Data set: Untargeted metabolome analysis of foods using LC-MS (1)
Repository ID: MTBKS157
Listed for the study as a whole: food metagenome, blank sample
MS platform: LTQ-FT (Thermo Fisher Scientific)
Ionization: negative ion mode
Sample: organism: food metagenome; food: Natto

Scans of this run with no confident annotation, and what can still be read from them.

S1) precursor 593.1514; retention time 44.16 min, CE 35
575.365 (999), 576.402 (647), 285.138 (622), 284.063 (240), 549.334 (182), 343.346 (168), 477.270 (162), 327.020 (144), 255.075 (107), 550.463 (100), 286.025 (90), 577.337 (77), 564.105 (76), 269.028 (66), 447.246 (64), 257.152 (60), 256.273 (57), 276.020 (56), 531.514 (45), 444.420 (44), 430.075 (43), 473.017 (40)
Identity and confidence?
Ion formula probably C27H29O15-. This ion alone may not settle the call. Some main peaks are unassigned, so the spectrum may be mixed.

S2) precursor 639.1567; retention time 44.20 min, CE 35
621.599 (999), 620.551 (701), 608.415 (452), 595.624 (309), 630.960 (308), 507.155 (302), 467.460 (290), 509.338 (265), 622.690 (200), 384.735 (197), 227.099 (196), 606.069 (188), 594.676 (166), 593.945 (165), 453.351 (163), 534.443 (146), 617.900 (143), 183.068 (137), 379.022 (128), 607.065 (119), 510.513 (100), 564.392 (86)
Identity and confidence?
Ion formula probably C28H31O17-. Some main peaks are unassigned, so the spectrum may be mixed.

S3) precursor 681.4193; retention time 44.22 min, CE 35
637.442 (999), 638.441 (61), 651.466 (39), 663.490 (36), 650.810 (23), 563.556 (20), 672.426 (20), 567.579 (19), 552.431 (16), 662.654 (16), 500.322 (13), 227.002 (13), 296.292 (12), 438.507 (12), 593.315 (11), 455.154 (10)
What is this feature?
Ion formula probably C37H61O11-. A better scan would help confirm this. Some main peaks are unassigned, so the spectrum may be mixed.

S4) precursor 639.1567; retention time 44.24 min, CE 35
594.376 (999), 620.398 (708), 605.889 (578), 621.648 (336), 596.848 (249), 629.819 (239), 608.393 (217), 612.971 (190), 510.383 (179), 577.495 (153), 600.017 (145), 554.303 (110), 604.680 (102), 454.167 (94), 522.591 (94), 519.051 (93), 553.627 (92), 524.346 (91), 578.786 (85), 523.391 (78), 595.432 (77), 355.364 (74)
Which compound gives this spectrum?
Ion formula probably C28H31O17-. Some main peaks are unassigned, so the spectrum may be mixed.

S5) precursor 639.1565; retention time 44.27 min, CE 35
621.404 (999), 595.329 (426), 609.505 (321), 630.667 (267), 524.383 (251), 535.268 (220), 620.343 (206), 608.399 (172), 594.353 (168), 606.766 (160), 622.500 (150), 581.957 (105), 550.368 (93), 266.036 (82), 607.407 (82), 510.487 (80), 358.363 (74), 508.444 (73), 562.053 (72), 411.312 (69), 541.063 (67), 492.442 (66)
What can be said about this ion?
Ion formula probably C28H31O17-. A better scan would help confirm this. Some main peaks are unassigned, so the spectrum may be mixed.

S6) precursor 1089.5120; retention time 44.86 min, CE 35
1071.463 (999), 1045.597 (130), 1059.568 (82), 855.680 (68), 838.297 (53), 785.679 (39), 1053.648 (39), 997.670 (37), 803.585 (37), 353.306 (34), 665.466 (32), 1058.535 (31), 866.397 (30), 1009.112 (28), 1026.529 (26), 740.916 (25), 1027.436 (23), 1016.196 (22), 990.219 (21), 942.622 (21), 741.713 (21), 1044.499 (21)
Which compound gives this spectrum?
Ion formula probably C52H81O24-. Some main peaks are unassigned, so the spectrum may be mixed.

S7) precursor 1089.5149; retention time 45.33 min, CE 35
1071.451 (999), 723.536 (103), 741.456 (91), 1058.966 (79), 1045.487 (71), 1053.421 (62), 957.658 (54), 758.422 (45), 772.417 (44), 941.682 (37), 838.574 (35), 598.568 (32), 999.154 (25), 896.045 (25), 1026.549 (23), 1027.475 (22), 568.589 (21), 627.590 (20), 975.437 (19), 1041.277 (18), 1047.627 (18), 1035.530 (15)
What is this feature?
Ion formula probably C52H81O24-. Some main peaks are unassigned, so the spectrum may be mixed.

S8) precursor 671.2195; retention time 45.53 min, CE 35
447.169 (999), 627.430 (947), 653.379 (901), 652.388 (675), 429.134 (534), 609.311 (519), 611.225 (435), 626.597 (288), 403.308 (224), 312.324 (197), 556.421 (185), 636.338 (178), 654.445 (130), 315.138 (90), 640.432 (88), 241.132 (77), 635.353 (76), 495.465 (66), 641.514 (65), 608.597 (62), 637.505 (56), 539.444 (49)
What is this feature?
Ion formula probably C30H39O17-. Some main peaks are unassigned, so the spectrum may be mixed.
